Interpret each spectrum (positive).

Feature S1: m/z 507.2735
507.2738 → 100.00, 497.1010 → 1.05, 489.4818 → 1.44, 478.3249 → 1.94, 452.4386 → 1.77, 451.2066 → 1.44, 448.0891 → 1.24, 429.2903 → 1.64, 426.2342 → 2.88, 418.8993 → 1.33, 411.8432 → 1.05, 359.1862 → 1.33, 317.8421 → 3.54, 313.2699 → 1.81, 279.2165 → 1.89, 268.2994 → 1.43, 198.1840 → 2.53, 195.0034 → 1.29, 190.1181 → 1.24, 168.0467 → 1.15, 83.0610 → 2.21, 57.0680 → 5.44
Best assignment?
Composition C29H40NaO6+; not identified further. This ion alone may not settle the call. tR 17.0 min.

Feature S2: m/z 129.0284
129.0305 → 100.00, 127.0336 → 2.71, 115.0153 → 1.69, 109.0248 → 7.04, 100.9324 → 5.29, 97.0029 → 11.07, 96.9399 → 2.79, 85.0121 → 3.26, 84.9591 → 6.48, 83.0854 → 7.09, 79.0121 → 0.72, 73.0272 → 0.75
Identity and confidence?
Precursor loses CH4O to 97.0029. Formula: undetermined. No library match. tR 14.0 min.

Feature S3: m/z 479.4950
479.4961 → 100.00 precursor, 447.3913 → 2.73, 419.2949 → 2.58, 405.9007 → 3.39, 375.9078 → 2.58, 348.9236 → 2.67, 325.8674 → 2.91, 296.2201 → 2.00, 276.9254 → 2.17, 268.7637 → 2.14, 268.3016 → 29.42 C18H38N+, 221.0076 → 4.44, 186.2219 → 7.51 C12H28N+, 177.1112 → 9.84, 133.0836 → 6.93, 89.0609 → 4.49, 86.0943 → 4.27, 74.0314 → 2.64, 73.0661 → 3.06, 72.0480 → 1.93, 59.0496 → 4.46 C3H7O+, 57.0677 → 2.50
Best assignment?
C31H63N2O+; most likely C31H62N2O as [M+H]+. No structure assigned. A better scan would help confirm this. tR 15.9 min.
Structure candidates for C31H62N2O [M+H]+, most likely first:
  CCCCCCCCC=CCCCCCCCCNC(=O)NCCCCCCCCCCCC (in silico): 0.15
  other: 0.85

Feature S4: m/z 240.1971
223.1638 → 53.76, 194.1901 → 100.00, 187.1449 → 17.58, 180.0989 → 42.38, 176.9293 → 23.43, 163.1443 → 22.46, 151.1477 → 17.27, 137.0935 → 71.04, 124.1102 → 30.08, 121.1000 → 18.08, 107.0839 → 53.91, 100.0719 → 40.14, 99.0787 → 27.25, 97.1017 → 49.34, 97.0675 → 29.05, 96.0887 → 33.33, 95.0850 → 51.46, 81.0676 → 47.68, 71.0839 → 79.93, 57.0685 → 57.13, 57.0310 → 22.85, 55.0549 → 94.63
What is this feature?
Composition C14H26NO2+; not identified further. Some main peaks are unassigned, so the spectrum may be mixed. tR 14.0 min.

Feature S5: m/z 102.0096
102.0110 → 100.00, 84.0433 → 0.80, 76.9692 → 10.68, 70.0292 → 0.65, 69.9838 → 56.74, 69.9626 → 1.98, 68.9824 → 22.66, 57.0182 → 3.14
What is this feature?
Reads as inorganic or metal-containing ion. tR 15.6 min.

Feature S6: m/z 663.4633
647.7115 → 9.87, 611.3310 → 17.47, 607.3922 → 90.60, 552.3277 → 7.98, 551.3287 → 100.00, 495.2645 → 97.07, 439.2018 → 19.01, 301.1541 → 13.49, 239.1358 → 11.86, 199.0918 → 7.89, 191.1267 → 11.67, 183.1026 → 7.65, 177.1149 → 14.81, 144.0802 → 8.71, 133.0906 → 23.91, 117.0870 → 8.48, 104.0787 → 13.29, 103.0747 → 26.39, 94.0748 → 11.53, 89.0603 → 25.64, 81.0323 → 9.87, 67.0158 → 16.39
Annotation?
Formula: undetermined. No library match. tR 16.2 min.

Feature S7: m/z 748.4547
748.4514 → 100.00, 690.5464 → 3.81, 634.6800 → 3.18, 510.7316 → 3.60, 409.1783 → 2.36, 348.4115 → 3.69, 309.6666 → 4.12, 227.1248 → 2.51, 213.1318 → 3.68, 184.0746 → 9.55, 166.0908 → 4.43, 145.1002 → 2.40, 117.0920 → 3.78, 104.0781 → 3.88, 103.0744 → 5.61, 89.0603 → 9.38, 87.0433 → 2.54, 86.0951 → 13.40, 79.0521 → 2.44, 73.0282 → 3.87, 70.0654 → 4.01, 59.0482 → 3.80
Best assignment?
Formula: undetermined. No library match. tR 14.8 min.

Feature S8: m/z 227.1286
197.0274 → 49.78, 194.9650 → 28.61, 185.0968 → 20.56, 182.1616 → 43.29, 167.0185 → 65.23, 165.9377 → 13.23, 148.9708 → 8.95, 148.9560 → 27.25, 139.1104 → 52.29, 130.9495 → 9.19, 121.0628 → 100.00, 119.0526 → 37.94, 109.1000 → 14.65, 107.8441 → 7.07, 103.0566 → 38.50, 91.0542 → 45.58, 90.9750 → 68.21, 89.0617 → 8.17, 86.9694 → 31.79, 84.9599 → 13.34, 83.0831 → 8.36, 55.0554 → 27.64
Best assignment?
Ion formula probably C12H19O4+. A better scan would help confirm this. Some main peaks are unassigned, so the spectrum may be mixed. tR 16.5 min.

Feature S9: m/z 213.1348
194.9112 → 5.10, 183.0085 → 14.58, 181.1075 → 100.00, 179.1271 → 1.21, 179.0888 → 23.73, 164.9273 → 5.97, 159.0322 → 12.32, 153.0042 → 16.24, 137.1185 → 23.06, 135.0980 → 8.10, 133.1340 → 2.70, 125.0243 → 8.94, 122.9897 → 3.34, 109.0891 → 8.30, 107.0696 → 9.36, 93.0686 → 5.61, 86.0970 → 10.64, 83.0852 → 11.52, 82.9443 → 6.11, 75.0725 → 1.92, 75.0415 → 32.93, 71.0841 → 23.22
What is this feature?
Precursor loses CH4O to 181.1075. Formula: undetermined. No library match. tR 14.9 min.

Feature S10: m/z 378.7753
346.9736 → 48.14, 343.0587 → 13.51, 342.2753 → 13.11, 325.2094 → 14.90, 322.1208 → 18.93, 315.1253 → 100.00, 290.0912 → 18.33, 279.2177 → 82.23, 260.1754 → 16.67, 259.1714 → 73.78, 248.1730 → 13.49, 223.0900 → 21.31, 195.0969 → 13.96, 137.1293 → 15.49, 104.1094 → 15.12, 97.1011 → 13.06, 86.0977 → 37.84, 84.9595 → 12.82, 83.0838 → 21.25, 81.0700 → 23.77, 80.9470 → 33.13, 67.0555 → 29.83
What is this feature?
Formula: undetermined. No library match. tR 15.4 min.

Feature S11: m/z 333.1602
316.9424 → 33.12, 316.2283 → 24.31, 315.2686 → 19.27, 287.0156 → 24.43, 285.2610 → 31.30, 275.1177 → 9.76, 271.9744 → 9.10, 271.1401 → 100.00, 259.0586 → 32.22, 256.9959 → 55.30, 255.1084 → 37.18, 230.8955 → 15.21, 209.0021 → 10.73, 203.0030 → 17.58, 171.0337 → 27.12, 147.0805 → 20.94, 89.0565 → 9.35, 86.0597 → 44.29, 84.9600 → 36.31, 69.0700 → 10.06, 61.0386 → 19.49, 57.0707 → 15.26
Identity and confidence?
Formula: undetermined. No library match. tR 13.9 min.

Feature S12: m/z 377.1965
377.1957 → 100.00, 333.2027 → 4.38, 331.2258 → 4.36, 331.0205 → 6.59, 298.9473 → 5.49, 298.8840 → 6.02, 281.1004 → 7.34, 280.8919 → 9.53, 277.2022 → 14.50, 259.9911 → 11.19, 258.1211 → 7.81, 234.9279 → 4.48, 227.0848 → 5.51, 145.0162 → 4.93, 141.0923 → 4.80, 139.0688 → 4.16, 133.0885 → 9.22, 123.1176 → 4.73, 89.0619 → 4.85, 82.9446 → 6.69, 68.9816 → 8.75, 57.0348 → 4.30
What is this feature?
Formula: undetermined. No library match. tR 14.3 min.

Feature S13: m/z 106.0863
106.0870 → 74.76 precursor, 90.9077 → 6.67, 88.1236 → 1.34, 88.0757 → 100.00 C4H10NO+ loss of H2O, 83.9984 → 23.25, 77.0181 → 9.89, 74.9311 → 4.55, 72.0032 → 1.14, 70.0660 → 64.21 C4H8N+ loss of 2 H2O, 67.9850 → 20.07
Annotation?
Likely Diethanolamine, OCCNCCO (C4H11NO2, [M+H]+). Likely class: Organonitrogen compounds. A better scan would help confirm this. tR 13.8 min.
Structure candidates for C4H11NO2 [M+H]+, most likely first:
  Diethanolamine, OCCNCCO: 0.85
  other: 0.15

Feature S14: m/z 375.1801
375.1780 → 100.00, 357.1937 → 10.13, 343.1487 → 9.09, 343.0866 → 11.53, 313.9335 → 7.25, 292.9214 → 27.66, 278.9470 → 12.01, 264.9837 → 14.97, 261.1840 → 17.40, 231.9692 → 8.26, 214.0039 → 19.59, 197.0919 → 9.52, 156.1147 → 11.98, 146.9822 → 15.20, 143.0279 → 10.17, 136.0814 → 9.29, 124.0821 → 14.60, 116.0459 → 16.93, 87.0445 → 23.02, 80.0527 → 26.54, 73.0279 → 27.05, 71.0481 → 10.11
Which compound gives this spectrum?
Formula: undetermined. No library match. tR 14.3 min.

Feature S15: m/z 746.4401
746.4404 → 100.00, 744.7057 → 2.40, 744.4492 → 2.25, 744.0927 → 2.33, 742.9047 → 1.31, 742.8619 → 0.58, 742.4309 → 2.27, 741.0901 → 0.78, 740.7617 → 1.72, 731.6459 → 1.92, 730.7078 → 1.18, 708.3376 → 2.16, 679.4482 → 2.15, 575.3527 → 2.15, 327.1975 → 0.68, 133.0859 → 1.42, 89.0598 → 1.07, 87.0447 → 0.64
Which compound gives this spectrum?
Formula: undetermined. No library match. tR 13.1 min.

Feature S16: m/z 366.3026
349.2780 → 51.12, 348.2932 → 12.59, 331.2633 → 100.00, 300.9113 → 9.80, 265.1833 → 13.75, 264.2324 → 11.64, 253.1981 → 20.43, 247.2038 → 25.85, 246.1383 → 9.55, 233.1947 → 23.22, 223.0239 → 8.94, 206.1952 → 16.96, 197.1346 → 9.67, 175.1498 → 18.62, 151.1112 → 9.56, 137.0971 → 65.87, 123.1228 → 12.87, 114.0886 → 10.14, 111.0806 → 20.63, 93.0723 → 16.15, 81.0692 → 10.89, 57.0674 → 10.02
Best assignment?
Composition C22H40NO3+; not identified further. tR 16.0 min.

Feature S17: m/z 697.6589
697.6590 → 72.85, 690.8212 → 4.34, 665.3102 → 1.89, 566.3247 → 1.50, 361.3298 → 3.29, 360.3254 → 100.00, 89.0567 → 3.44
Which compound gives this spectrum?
Ion formula probably C44H86N2NaO2+. tR 17.1 min.

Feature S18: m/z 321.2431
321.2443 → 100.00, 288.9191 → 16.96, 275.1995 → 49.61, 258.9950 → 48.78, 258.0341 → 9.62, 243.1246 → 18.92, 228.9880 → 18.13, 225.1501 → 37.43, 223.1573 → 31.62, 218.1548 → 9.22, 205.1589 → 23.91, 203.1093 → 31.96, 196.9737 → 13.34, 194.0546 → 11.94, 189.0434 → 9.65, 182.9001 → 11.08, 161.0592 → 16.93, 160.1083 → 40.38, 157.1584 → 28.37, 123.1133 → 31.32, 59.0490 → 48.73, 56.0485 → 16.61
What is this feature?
Ion formula probably C20H33O3+. tR 16.8 min.

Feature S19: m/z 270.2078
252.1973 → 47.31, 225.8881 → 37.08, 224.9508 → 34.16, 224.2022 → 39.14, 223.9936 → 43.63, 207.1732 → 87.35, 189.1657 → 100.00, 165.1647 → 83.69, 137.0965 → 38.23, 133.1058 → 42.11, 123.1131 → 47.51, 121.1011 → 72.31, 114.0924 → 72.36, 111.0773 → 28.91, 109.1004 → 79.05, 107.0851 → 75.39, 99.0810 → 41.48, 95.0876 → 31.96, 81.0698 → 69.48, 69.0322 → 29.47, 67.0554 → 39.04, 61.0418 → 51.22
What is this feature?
Composition C15H28NO3+; not identified further. tR 14.4 min.

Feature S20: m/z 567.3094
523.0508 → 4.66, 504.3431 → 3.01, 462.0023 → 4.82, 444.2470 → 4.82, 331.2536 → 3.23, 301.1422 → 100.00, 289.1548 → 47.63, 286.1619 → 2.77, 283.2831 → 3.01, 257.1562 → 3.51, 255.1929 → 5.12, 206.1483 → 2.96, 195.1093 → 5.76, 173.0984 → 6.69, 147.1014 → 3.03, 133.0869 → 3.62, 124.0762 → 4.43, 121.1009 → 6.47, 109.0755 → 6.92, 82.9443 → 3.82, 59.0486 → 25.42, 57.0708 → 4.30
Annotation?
Formula: undetermined. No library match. tR 15.8 min.

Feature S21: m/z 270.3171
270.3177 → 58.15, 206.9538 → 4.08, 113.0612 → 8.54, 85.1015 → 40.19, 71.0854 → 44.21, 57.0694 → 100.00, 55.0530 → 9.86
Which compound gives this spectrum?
Tentative formulas, best first: C18H40N+ 0.88. Assuming C18H40N+: main product ions: 85.1015 C6H13+, 71.0854 C5H11+, 57.0694 C4H9+. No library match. tR 16.5 min.

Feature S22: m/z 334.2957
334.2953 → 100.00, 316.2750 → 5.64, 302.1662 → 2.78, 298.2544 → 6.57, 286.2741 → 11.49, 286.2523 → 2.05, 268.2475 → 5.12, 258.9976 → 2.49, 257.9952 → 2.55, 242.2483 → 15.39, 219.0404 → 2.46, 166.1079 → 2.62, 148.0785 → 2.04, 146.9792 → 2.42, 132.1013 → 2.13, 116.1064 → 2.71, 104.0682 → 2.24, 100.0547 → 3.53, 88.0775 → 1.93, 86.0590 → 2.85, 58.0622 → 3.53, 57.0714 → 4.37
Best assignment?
Ion formula probably C18H40NO4+. tR 13.9 min.

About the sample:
Source: Mus musculus
MS platform: 6545 Q-TOF LC/MS
Treatment: untreated control
Material: bronchoalveolar lavage fluid
Latitude and longitude as deposited: 40.00 N, 83.02 W
Extract: chloroform-methanol-water (1:3:1)
Health: healthy
Title: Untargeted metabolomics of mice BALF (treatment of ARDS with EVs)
